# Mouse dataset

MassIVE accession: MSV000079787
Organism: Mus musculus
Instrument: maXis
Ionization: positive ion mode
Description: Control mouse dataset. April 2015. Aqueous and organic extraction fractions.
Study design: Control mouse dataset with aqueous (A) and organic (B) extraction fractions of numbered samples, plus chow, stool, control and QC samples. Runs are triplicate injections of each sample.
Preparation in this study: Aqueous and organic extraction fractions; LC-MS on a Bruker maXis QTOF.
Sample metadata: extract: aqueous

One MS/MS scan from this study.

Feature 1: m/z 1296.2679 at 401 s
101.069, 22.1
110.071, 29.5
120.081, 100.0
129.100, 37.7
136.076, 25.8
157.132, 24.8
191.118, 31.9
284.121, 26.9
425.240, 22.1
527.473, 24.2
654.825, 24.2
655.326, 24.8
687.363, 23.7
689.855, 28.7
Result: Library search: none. Formula: undetermined. Low-mass fragments fit 136.076 C8H10NO+, 120.081 C8H10N+.
